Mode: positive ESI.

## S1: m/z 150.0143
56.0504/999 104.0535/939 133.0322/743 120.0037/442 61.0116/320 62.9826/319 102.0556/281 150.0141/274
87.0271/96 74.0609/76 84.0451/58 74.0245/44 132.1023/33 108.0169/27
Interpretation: Mass differences fit CH2O to 120.0037. Eluted at 38 s.

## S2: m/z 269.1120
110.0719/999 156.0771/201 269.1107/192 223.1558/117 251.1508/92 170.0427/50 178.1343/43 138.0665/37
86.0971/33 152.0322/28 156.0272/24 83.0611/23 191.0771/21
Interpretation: Small ions: 110.0719 C5H8N3+. Possible markers: 110.0719 (histidine immonium). Eluted at 41 s.

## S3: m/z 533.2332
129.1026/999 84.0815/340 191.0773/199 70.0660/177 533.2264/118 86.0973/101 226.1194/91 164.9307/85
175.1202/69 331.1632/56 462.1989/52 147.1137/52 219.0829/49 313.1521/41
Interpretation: Likely formula C22H34N6O8 ([M+Na]+, ion C22H34N6NaO8+). This ion alone may not settle the call. Estimated probability 0.72. Eluted at 41 s.
Peak formulas, by exact mass: 70.0660 C4H8N+; 84.0815 C5H10N+; 86.0973 C5H12N+; 129.1026 C6H13N2O+; 147.1137 C6H15N2O2+; 191.0773 C5H11N4O4+; 226.1194 C10H16N3O3+; 313.1521 C13H21N4O5+

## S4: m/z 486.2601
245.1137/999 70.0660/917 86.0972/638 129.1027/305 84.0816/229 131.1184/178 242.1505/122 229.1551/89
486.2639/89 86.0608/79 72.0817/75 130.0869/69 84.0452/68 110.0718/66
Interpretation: Small ions: 131.1184 C6H15N2O+, 130.0869 C6H12NO2+, 129.1027 C6H13N2O+, 110.0718 C5H8N3+, 86.0972 C5H12N+, 86.0608 C4H8NO+, 84.0816 C5H10N+, 84.0452 C4H6NO+. Possible markers: 86.0972 (leucine or isoleucine immonium), 84.0816 (lysine or pipecolate immonium). Eluted at 71 s.

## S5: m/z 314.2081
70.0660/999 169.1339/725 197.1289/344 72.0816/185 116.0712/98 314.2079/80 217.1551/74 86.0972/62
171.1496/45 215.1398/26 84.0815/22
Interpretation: Likely Pro-Val-Val, CC(C)C(NC(=O)C(NC(=O)C1CCCN1)C(C)C)C(=O)O or a close isomer (C15H27N3O4, [M+H]+). Estimated probability 0.74. Eluted at 85 s.
Ranked candidates for C15H27N3O4 [M+H]+: Pro-Val-Val, CC(C)C(NC(=O)C(NC(=O)C1CCCN1)C(C)C)C(=O)O 0.74; other 0.26
Peak formulas, by exact mass: 70.0660 C4H8N+; 72.0816 C4H10N+; 86.0972 C5H12N+; 116.0712 C5H10NO2+; 169.1339 C9H17N2O+; 171.1496 C9H19N2O+; 197.1289 C10H17N2O2+; 217.1551 C10H21N2O3+ (loss of C5H7NO); 314.2079 precursor

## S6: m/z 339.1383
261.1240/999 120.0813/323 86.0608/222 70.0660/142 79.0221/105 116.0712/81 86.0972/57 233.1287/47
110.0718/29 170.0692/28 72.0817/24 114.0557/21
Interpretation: Candidate ion formulas, none certain: C16H23N2O4S+ (score 0.84, explains 77%). If right, neutral C16H22N2O4S, [M+H]+. Under C16H23N2O4S+: assigned ions: 261.1240 C14H17N2O3+, 233.1287 C13H17N2O2+, 120.0813 C8H10N+, 116.0712 C5H10NO2+, 86.0972 C5H12N+, 86.0608 C4H8NO+, 79.0221 C2H7OS+, 70.0660 C4H8N+. Eluted at 251 s.

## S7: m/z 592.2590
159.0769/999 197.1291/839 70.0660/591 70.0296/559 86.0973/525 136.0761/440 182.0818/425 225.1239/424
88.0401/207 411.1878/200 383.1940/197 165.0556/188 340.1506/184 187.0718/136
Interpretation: Small ions: 159.0769 C6H11N2O3+, 136.0761 C8H10NO+, 88.0401 C3H6NO2+, 86.0973 C5H12N+. Possible markers: 136.0761 (tyrosine immonium), 86.0973 (leucine or isoleucine immonium). Eluted at 324 s.

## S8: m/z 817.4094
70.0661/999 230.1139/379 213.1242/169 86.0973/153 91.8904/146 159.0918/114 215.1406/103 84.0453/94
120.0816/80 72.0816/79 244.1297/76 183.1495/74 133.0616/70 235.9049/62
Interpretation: Likely formula C36H58N8O12 ([M+Na]+, ion C36H58N8NaO12+). This ion alone may not settle the call. Estimated probability 0.83. Eluted at 368 s.
Peak formulas, by exact mass: 70.0661 C4H8N+; 72.0816 C4H10N+; 84.0453 C4H6NO+; 86.0973 C5H12N+; 120.0816 C8H10N+; 133.0616 C4H9N2O3+; 159.0918 C10H11N2+; 183.1495 C10H19N2O+; 213.1242 C10H17N2O3+

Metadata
Species: Bacteroides vulgatus
Instrument: Q Exactive
Preparation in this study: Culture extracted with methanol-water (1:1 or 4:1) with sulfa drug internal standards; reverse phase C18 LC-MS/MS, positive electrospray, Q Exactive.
This injection: extract: methanol-water 1:1; strain: ATCC 8482; method: C18 reverse phase, positive ESI, Q Exactive; time: 6 h; treatment: chemical mixture added
Data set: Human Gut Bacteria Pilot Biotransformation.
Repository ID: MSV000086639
